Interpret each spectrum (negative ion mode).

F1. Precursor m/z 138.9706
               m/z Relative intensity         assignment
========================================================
           50.9765                 17
           59.0740                 18
           79.9573                 64
           94.9810                100          CH3O3S-
          101.0315                 17
          138.9718                 21 C2H3O5S- precursor
Assignment: Likely Sulfoacetic acid, O=C(O)CS(=O)(=O)O (C2H4O5S, [M-H]-). Class: Organic sulfonic acids and derivatives. (p = 0.80). Eluted at 11.1 min. Energy setting: 40.
Ranked candidates for C2H4O5S [M-H]-: Sulfoacetic acid, O=C(O)CS(=O)(=O)O 0.80; something else 0.20

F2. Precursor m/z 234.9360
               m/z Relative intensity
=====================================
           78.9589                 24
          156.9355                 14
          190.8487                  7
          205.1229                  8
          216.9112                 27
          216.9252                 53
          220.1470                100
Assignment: Likely inorganic or metal-containing ion. (p = 0.80) The spectrum may be mixed. Eluted at 11.1 min. Energy setting: 40.

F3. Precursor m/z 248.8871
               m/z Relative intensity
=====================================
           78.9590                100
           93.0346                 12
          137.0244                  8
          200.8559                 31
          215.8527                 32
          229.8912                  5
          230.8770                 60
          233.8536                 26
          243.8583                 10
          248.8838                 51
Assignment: Likely inorganic or metal-containing ion. (p = 0.80). Eluted at 11.1 min. Energy setting: 40.

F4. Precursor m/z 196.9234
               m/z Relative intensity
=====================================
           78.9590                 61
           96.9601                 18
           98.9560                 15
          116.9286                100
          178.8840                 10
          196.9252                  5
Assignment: Likely inorganic or metal-containing ion. (p = 0.80) The spectrum may be mixed. Eluted at 11.1 min. Energy setting: 40.

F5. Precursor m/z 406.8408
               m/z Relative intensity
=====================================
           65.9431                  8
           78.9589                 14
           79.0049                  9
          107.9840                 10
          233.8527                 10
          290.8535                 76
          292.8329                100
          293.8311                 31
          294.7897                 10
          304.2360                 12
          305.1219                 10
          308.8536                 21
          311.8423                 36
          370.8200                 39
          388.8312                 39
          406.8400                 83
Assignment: Likely inorganic or metal-containing ion. (p = 0.80). Eluted at 11.1 min. Energy setting: 40.

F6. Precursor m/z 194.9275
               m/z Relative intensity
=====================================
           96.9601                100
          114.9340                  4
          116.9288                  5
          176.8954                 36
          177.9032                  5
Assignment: Likely inorganic or metal-containing ion. (p = 0.80) The spectrum may be mixed. Eluted at 11.1 min. Energy setting: 40.

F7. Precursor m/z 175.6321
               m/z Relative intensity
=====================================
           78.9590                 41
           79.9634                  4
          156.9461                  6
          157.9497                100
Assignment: Likely inorganic or metal-containing ion. (p = 0.80) The spectrum may be mixed. Eluted at 11.1 min. Energy setting: 40.

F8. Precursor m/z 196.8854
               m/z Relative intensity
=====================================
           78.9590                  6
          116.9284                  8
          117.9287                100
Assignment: Likely inorganic or metal-containing ion. (p = 0.80) The spectrum may be mixed. Eluted at 11.2 min. Energy setting: 40.

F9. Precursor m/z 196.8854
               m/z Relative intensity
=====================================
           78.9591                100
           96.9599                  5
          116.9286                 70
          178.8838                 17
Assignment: Likely inorganic or metal-containing ion. (p = 0.80) The spectrum may be mixed. Eluted at 11.1 min. Energy setting: 40.

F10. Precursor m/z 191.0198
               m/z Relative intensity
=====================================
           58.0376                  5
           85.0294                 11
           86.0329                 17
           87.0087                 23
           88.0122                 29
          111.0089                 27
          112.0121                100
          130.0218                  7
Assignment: The ion is C6H7O7-. Much of the strong signal is not assigned to this ion. Eluted at 11.1 min. Energy setting: 40.

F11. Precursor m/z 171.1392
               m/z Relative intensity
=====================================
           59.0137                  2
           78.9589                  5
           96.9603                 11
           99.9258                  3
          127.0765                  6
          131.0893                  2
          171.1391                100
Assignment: The ion is C10H19O2-. A better scan would help confirm this. Eluted at 11.1 min. Energy setting: 40.

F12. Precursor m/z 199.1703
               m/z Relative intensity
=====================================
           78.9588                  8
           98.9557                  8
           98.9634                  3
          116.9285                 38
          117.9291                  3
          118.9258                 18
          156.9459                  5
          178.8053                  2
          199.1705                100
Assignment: The ion is C12H23O2-. A better scan would help confirm this. Eluted at 11.1 min. Energy setting: 40.

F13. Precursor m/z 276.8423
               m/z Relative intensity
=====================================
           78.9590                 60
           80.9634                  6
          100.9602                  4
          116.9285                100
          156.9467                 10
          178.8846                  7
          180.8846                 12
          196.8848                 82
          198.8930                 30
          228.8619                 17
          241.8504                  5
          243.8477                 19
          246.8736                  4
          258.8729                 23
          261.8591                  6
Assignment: Likely inorganic or metal-containing ion. (p = 0.80) The spectrum may be mixed. Eluted at 11.1 min. Energy setting: 40.

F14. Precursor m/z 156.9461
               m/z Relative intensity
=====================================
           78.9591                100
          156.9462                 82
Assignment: Likely inorganic or metal-containing ion. A better scan would help confirm this. (p = 0.78). Eluted at 11.1 min. Energy setting: 40.

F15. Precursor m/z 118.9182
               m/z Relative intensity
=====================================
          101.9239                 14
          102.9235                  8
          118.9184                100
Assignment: Likely inorganic or metal-containing ion. A better scan would help confirm this. (p = 0.77). Eluted at 11.1 min. Energy setting: 40.

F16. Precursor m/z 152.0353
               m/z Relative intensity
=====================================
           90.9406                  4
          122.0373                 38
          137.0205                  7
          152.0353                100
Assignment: Likely formula C7H7NO3 ([M-H]-, ion C7H6NO3-). Eluted at 11.1 min. Energy setting: 40.

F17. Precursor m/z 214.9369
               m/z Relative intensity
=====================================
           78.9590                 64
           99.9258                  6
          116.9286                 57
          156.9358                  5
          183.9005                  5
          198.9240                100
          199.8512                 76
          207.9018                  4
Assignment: Likely inorganic or metal-containing ion. (p = 0.80). Eluted at 11.1 min. Energy setting: 40.

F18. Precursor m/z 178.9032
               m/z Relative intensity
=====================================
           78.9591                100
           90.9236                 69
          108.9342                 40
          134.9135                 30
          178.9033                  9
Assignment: Likely inorganic or metal-containing ion. (p = 0.80). Eluted at 11.1 min. Energy setting: 40.

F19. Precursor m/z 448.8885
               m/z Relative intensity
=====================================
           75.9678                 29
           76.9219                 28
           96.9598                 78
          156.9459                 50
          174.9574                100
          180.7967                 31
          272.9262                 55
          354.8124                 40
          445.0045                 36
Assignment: Likely inorganic or metal-containing ion. (p = 0.80). Eluted at 11.1 min. Energy setting: 40.

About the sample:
MS platform: Thermo Q Exactive HF-X Orbitrap
Sample metadata: method: negative ion data-dependent MS/MS; run type: pooled QC; material: Blood (serum); chromatography: HILIC; SeQuant ZIC- pHILIC (150 x 2.1mm,5um)
Title: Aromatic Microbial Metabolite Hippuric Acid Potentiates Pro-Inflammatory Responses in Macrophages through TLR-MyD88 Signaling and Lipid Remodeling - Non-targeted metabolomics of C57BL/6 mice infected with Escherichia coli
